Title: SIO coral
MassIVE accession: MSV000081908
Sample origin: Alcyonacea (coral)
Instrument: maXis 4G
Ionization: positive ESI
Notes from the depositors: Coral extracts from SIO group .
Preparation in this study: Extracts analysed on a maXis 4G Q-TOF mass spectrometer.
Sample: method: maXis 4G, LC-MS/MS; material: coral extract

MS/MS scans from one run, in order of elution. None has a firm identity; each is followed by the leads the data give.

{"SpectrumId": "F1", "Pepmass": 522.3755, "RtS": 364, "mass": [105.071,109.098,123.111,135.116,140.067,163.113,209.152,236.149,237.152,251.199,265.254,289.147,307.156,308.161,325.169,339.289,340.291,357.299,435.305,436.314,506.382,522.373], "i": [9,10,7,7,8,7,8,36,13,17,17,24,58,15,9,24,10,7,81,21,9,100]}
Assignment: Fragments with one fitting formula: 135.116 C10H15+.

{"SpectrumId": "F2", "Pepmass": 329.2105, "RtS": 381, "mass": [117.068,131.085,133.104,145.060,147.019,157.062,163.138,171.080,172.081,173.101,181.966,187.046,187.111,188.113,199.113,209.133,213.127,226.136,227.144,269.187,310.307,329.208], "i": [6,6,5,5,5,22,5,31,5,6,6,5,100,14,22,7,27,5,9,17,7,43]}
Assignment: Formula candidates: C21H29O3+ (37% of fragment height). Fragments with one fitting formula: 131.085 C10H11+.

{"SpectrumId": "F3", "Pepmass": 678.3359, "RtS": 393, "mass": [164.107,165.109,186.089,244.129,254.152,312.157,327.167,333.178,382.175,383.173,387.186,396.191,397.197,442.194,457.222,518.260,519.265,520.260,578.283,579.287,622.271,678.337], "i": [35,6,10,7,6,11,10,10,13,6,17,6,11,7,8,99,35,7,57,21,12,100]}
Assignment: Mass differences fit C4H8 to 622.271. Fragments with one fitting formula: 164.107 C10H14NO+.

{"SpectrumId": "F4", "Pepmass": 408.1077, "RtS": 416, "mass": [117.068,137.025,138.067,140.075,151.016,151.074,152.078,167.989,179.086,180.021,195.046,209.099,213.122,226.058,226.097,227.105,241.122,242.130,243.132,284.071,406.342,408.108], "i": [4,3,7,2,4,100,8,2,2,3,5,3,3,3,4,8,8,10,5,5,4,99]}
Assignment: Unknown.

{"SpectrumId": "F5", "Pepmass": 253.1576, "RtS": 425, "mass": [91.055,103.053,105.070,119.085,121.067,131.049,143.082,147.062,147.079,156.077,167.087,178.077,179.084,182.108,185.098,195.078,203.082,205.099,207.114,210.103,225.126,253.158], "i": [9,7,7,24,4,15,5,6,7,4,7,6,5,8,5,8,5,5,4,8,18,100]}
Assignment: Ion formula probably C18H21O+. Estimated probability 0.57.
Peak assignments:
  91.055 = C7H7+
  103.053 = C8H7+
  105.070 = C8H9+
  119.085 = C9H11+
  131.049 = C9H7O+
  147.079 = C10H11O+
  178.077 = C14H10+•
  179.084 = C14H11+ (C4H10O lost)
  182.108 = C14H14+•
  210.103 = C15H14O+•
  225.126 = C16H17O+ (C2H4 lost)
  253.158 = precursor

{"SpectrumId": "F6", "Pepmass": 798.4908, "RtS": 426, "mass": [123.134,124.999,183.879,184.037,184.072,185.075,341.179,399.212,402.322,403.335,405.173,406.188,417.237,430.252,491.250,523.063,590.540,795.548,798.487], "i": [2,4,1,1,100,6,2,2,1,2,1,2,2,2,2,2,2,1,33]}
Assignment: Ion formula probably C42H73NO11P+. Estimated probability 0.70.
Peak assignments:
  184.072 = C5H15NO4P+
  798.487 = precursor

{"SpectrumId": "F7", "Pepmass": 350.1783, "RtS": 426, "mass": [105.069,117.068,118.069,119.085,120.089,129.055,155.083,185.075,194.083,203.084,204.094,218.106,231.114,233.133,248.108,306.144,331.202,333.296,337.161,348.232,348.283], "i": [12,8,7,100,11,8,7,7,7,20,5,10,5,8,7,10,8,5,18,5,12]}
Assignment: Fragments with one fitting formula: 129.055 C6H9O3+, 119.085 C9H11+, 105.069 C8H9+.

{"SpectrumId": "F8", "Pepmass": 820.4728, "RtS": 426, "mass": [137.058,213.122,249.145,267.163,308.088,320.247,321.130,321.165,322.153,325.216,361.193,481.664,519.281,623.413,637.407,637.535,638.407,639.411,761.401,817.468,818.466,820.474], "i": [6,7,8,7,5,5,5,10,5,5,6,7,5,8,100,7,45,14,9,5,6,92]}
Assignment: Tentatively the lipid PC 34:6;O3 (C42H72NO11P, [M+Na]+). Estimated probability 0.57.
Peak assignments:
  137.058 = C6H10NaO2+
  249.145 = C13H22NaO3+
  321.165 = C16H26NaO5+
  322.153 = C15H26NNaO3P+
  325.216 = C22H29O2+
  761.401 = C39H63NaO11P+ (C3H9N lost)
  820.474 = precursor

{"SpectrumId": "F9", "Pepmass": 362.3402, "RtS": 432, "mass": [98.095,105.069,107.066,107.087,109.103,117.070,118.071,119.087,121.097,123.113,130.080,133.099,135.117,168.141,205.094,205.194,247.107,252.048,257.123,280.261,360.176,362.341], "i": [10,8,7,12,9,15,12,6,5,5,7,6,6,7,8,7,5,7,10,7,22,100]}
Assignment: Ion formula probably C24H44NO+.

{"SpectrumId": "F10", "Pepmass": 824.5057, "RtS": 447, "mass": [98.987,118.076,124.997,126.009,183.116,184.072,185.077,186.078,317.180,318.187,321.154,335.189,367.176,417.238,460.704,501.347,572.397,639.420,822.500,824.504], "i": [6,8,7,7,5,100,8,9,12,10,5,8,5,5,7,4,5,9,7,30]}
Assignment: Ion formula probably C44H75NO11P+. Estimated probability 0.70.
Candidates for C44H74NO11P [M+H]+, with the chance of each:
  CCC=CCC=CCC=CCC=CCCCCC(=O)OC(COC(=O)CC=CCC1C(O)CC(O)C1C=CC(O)CCCCC)COP(=O)([O-])OCC[N+](C)(C)C, p=0.14
  CCC=CCC=CCC=CCC=CCCCCC(=O)OCC(COP(=O)([O-])OCC[N+](C)(C)C)OC(=O)CC=CCC1C(O)CC(O)C1C=CC(O)CCCCC, p=0.09
  not listed, p=0.77
Peak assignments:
  183.116 = C14H15+
  184.072 = C5H15NO4P+
  321.154 = C14H25O8+
  417.238 = C21H38O6P+
  501.347 = C31H50O3P+

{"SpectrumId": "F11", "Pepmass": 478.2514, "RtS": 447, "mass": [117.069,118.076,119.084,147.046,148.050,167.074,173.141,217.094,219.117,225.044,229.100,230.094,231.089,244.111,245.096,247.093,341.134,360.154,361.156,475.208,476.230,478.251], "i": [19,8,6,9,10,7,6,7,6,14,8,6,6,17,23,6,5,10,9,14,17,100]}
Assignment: Fragments with one fitting formula: 119.084 C9H11+, 117.069 C9H9+.

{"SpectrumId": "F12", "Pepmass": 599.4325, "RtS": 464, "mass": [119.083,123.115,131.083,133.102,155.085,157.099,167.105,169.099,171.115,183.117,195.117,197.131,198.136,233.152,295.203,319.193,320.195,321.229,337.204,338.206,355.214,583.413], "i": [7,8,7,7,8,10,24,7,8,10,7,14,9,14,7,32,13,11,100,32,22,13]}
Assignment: Fragments with one fitting formula: 171.115 C13H15+, 155.085 C12H11+.

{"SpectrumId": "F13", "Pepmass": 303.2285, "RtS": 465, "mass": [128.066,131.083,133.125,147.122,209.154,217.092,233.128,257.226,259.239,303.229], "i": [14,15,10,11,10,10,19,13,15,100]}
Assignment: Ion formula probably C18H32NaO2+.

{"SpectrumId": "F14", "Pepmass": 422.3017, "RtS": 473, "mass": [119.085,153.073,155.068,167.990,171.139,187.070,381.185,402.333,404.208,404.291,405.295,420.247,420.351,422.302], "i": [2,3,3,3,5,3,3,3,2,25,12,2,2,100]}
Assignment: Formula candidates: C23H40N3O4+ (57% of fragment height). If right, neutral C23H39N3O4, [M+H]+. Under C23H40N3O4+: peaks explained: 404.291 C23H38N3O3+, 187.070 C7H11N2O4+, 119.085 C9H11+. Mass differences fit H2O to 404.291.

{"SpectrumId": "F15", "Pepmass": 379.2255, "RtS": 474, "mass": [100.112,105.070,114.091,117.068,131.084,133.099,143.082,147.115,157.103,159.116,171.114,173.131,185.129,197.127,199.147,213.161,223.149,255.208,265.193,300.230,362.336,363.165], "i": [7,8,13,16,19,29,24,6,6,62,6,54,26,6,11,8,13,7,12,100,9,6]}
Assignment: Ion formula probably C25H31O3+. Much of the strong signal is not assigned to this ion.

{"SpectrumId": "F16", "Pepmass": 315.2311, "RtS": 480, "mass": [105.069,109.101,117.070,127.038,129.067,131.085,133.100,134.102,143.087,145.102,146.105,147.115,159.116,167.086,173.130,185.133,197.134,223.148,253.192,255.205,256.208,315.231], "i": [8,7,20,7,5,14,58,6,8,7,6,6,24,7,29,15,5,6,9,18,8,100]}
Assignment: Fragments with one fitting formula: 159.116 C12H15+, 133.100 C10H13+, 131.085 C10H11+, 117.070 C9H9+, 109.101 C8H13+, 105.069 C8H9+.

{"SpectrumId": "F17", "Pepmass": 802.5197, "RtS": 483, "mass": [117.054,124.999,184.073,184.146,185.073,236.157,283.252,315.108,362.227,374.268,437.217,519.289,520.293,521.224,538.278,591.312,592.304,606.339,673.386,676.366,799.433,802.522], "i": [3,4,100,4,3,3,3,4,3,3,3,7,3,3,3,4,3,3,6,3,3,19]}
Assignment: Ion formula probably C42H77NO11P+. Estimated probability 0.64.
Peak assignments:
  124.999 = C2H6O4P+
  184.073 = C5H15NO4P+
  315.108 = C14H19O8+
  519.289 = C22H48O11P+
  802.522 = precursor

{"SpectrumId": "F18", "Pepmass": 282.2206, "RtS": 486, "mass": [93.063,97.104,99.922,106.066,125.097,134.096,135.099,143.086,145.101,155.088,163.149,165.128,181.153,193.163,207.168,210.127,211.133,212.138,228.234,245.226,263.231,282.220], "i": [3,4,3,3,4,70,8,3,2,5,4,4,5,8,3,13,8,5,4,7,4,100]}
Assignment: [M+H]+ of C20H27N, probably DBDPA, CC(C)(C)c1ccc(Nc2ccc(C(C)(C)C)cc2)cc1. A better scan would help confirm this. Estimated probability 0.78.
Candidates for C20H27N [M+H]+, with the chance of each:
  DBDPA, CC(C)(C)c1ccc(Nc2ccc(C(C)(C)C)cc2)cc1, p=0.78
  not listed, p=0.22
Peak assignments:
  134.096 = C9H12N+
  210.127 = C15H16N+ (C5H12 lost)
  282.220 = precursor

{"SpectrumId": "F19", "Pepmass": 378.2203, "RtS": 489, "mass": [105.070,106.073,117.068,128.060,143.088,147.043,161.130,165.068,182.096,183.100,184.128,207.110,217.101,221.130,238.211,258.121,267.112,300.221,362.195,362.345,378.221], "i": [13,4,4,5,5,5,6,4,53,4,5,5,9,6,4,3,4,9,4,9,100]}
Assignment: Formula candidates: C20H32N3O2S+ (56% of fragment height). Fragments with one fitting formula: 105.070 C8H9+.

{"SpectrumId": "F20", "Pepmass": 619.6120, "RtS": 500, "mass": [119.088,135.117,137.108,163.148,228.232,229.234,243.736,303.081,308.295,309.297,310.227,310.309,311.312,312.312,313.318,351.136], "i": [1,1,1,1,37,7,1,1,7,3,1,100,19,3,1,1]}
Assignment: Ion formula probably C40H79N2O2+. Estimated probability 0.77.
Peak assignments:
  228.232 = C14H30NO+
  308.295 = C20H38NO+
  310.309 = C20H40NO+

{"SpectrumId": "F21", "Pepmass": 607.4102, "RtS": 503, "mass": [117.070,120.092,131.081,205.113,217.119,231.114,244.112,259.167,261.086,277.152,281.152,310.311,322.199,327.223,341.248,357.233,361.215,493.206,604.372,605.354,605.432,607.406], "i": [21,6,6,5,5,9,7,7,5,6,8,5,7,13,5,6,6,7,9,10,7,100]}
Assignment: Fragments with one fitting formula: 131.081 C5H11N2O2+, 117.070 C9H9+.

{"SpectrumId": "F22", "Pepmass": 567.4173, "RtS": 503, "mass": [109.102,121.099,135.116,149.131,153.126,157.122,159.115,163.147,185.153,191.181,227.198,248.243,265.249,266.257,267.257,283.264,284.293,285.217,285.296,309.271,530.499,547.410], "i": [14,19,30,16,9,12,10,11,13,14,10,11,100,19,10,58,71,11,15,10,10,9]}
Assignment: Fragments with one fitting formula: 163.147 C12H19+, 135.116 C10H15+, 109.102 C8H13+.
